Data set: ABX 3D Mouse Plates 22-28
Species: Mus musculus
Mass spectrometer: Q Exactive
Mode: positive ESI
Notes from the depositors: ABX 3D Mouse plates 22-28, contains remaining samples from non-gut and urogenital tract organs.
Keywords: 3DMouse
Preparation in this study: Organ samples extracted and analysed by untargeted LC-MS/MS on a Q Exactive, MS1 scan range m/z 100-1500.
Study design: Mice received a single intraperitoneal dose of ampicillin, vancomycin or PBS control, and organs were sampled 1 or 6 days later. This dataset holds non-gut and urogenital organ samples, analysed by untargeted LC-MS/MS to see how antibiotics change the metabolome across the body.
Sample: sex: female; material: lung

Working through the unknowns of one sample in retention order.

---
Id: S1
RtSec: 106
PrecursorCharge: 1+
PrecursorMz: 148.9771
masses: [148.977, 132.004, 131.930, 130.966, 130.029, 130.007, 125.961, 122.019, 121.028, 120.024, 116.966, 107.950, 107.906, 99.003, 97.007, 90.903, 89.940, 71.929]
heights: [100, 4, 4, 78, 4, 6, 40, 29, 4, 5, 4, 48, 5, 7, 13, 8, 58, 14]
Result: Reads as inorganic or metal-containing ion. Estimated probability 0.80.

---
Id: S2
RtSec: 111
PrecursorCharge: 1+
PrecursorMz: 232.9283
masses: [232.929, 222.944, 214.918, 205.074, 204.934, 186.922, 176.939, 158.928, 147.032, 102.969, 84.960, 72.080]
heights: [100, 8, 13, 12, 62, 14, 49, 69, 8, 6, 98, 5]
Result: Reads as inorganic or metal-containing ion. Estimated probability 0.80.

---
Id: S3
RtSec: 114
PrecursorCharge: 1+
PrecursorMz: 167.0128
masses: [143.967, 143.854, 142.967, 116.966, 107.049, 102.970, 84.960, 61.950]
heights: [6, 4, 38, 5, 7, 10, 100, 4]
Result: Reads as inorganic or metal-containing ion. This scan alone may not settle the call. Estimated probability 0.78.

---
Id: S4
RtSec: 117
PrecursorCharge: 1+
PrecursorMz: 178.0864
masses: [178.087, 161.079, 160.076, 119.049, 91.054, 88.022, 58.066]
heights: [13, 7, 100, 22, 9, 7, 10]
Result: [M+H]+ of C10H11NO2, probably 5-Hydroxytryptophol, OCCc1c[nH]c2ccc(O)cc12. Estimated probability 0.74.
Peak assignments: 58.066 C3H8N+; 91.054 C7H7+; 119.049 C8H7O+; 160.076 C10H10NO+; 178.087 C10H12NO2+ precursor
Candidates for C10H11NO2 [M+H]+, with the chance of each: 5-Hydroxytryptophol, OCCc1c[nH]c2ccc(O)cc12, p=0.74; other, p=0.26

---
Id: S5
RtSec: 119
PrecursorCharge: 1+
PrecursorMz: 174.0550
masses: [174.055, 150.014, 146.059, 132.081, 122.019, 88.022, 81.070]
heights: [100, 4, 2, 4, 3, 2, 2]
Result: Ion formula probably C10H8NO2+. This scan alone may not settle the call.

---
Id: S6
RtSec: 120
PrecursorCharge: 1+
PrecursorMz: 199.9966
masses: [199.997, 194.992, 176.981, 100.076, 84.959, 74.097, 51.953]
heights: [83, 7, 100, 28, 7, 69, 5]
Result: Formula: undetermined. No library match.

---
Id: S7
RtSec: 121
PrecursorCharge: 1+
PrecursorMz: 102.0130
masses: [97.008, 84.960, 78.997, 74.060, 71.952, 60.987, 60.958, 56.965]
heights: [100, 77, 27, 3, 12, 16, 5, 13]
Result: Reads as inorganic or metal-containing ion. Estimated probability 0.80.

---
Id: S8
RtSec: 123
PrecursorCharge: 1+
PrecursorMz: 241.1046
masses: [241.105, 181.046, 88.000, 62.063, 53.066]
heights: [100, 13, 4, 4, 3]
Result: Ion formula probably C10H18NaO5+. This scan alone may not settle the call.
